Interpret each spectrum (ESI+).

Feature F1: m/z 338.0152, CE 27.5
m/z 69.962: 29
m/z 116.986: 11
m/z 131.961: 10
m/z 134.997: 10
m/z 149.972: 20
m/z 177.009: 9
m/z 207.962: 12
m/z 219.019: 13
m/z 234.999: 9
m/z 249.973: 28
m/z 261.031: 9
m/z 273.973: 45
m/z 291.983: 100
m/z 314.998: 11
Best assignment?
Likely inorganic or metal-containing ion.

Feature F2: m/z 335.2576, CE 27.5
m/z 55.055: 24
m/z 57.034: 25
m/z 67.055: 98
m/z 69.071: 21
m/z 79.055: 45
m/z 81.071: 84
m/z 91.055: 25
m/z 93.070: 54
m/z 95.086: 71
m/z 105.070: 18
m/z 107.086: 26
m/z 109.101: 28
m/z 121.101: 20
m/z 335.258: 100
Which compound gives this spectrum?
Tentatively the lipid MG 18:3 (C21H36O4, [M+H-H2O]+).
Assigned peaks: 335.258 C21H35O3+ (precursor); 121.101 C9H13+; 109.101 C8H13+; 107.086 C8H11+; 105.070 C8H9+; 95.086 C7H11+; 93.070 C7H9+; 91.055 C7H7+; 81.071 C6H9+; 79.055 C6H7+; 69.071 C5H9+; 67.055 C5H7+; 57.034 C3H5O+; 55.055 C4H7+

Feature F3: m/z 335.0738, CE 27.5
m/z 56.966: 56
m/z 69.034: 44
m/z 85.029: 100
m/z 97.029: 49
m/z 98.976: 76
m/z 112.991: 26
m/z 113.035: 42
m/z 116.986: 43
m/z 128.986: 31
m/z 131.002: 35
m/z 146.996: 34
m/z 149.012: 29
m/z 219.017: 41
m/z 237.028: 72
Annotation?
Low-mass fragments fit 113.035 C4H5N2O2+, 97.029 C5H5O2+.

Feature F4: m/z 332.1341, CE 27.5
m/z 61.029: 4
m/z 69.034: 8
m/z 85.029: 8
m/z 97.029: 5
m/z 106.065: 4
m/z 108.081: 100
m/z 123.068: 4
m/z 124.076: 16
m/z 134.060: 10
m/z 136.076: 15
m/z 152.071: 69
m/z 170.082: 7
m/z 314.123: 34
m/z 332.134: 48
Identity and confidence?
[M+H]+ of C14H21NO8; a weak lead is Pyridoxine + O-Hex, Cc1ncc(COC2OC(CO)C(O)C(O)C2O)c(CO)c1O or something close to it. Likely class: Pyridines and derivatives.
Chance of each structure for C14H21NO8 [M+H]+: Pyridoxine + O-Hex, Cc1ncc(COC2OC(CO)C(O)C(O)C2O)c(CO)c1O (24%); Cc1ncc(COCC2OC(O)C(O)C(O)C2O)c(CO)c1O (6%); Cc1ncc(COC2(CO)OC(CO)C(O)C2O)c(CO)c1O (4%); not listed (66%)
Assigned peaks: 332.134 C14H22NO8+ (precursor); 314.123 C14H20NO7+ (loss of H2O); 170.082 C8H12NO3+; 152.071 C8H10NO2+; 136.076 C8H10NO+; 134.060 C8H8NO+; 124.076 C7H10NO+; 108.081 C7H10N+; 106.065 C7H8N+; 97.029 C5H5O2+; 85.029 C4H5O2+; 69.034 C4H5O+; 61.029 C2H5O2+

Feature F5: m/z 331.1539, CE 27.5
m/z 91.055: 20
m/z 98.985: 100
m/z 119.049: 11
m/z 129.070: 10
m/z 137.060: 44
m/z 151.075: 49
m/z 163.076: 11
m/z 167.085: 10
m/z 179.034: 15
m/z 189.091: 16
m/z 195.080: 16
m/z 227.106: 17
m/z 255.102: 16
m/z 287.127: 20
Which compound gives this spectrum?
C19H23O5+; most likely C19H22O5 as [M+H]+. No structure assigned.
Assigned peaks: 287.127 C17H19O4+ (loss of C2H4O); 255.102 C16H15O3+ (loss of C3H8O2); 227.106 C15H15O2+; 195.080 C14H11O+; 189.091 C12H13O2+; 179.034 C9H7O4+; 167.085 C13H11+; 163.076 C10H11O2+; 151.075 C9H11O2+; 137.060 C8H9O2+; 129.070 C10H9+; 119.049 C8H7O+; 91.055 C7H7+

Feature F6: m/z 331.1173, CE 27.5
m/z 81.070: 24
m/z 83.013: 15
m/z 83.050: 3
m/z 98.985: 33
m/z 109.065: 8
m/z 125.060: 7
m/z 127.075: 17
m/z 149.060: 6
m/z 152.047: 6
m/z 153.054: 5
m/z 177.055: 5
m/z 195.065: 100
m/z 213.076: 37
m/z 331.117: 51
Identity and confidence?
C18H19O6+; most likely C18H18O6 as [M+H]+. No structure assigned.
Assigned peaks: 331.117 C18H19O6+ (precursor); 213.076 C10H13O5+; 195.065 C10H11O4+; 177.055 C10H9O3+; 153.054 C8H9O3+; 149.060 C9H9O2+; 127.075 C7H11O2+; 125.060 C7H9O2+; 109.065 C7H9O+; 83.013 C4H3O2+; 81.070 C6H9+

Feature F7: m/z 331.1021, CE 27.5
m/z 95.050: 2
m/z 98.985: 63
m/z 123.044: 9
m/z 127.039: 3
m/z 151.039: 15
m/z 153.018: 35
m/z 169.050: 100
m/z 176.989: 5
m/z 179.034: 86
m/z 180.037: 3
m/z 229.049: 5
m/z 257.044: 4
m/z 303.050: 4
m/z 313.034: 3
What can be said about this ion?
[M+H]+ of C14H18O9; a weak lead is Phloracetophenone 4'-O-glucoside, CC(=O)c1c(O)cc(OC2OC(CO)C(O)C(O)C2O)cc1O or something close to it. Likely class: Organooxygen compounds.
Chance of each structure for C14H18O9 [M+H]+: Myrciaphenone A, CC(=O)c1c(O)cc(O)cc1OC1OC(CO)C(O)C(O)C1O (16%); Phloracetophenone 4'-O-glucoside, CC(=O)c1c(O)cc(OC2OC(CO)C(O)C(O)C2O)cc1O (11%); not listed (73%)
Assigned peaks: 229.049 C13H9O4+; 179.034 C9H7O4+; 169.050 C8H9O4+; 153.018 C7H5O4+; 151.039 C8H7O3+; 123.044 C7H7O2+

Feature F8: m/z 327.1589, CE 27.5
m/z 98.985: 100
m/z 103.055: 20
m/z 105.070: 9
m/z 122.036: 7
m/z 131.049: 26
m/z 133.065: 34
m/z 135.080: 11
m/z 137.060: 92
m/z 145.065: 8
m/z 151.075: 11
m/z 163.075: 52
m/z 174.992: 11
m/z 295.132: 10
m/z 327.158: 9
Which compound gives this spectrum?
Ion formula C20H23O4+; adduct and structure open.
Chance of each structure: Secoisolariciresinol, COc1cc(CC(CO)C(CO)Cc2ccc(O)c(OC)c2)ccc1O as [M+H-2H2O]+ (30%); CC=Cc1cc(OC)c2c(c1)C(C)C(c1ccc(O)c(OC)c1)O2 as [M+H]+ (5%); not listed (65%)
Assigned peaks: 327.158 C20H23O4+ (precursor); 295.132 C19H19O3+ (loss of CH4O); 163.075 C10H11O2+; 151.075 C9H11O2+; 145.065 C10H9O+; 137.060 C8H9O2+; 135.080 C9H11O+; 133.065 C9H9O+; 131.049 C9H7O+; 105.070 C8H9+; 103.055 C8H7+

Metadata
Source given for the study: Morella rubra
Instrument: Q Exactive
Title: Reference metabolome of Morella rubra, several tissues, redundant spectra removed
